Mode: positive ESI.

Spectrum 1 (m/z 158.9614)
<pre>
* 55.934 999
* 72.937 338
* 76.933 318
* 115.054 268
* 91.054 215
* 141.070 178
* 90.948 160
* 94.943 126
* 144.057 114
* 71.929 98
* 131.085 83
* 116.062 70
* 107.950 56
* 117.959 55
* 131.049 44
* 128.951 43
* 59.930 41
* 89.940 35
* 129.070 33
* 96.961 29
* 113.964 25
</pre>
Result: Likely inorganic or metal-containing ion. Observed at 9.6 min.

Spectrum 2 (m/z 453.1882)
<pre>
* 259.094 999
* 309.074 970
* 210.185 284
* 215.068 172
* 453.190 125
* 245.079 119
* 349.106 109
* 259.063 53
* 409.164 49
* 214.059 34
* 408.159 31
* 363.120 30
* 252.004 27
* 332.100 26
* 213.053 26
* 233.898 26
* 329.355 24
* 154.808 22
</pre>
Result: [M+Na]+ of C24H30O7; a weak lead is C=CCc1cc(OC)c(OC(C)C(OC(C)=O)c2ccc(OC)c(OC)c2)c(OC)c1 or something close to it. This scan alone may not settle the call. Observed at 9.6 min.
Possible structures for C24H30O7 [M+Na]+ (probability): 7% C=CCc1cc(OC)c(OC(C)C(OC(C)=O)c2ccc(OC)c(OC)c2)c(OC)c1 | 4% C=CCc1ccc(OC)c(OC(C)C(OC(C)=O)c2ccc(OC)c(OC)c2)c1OC | 3% C=CCc1cc(OC)c(OC)cc1OC(C)C(OC(C)=O)c1ccc(OC)c(OC)c1 | 86% other
Assigned peaks: 453.190: C24H30NaO7+ precursor | 309.074: C16H14NaO5+ | 259.094: C13H16NaO4+ | 245.079: C12H14NaO4+ | 215.068: C11H12NaO3+

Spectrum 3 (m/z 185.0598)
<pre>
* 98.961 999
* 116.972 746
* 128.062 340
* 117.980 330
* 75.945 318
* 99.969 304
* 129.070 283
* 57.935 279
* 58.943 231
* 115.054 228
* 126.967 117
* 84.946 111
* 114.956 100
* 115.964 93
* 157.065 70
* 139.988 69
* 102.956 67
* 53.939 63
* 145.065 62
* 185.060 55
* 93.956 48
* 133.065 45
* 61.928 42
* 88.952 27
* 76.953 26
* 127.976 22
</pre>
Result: Ion formula probably C12H9O2+. Much of the strong signal is not assigned to this ion. Observed at 9.6 min.

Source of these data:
Species: Piper
Mass spectrometer: Orbitrap ID-X
Preparation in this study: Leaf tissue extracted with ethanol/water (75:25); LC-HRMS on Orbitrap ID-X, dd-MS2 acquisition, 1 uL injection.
Material: leaf
Method: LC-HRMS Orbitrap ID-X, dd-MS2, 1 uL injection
Extract: ethanol/water 75:25
Project: Piper Plants LC-HRMS Screening
Keywords: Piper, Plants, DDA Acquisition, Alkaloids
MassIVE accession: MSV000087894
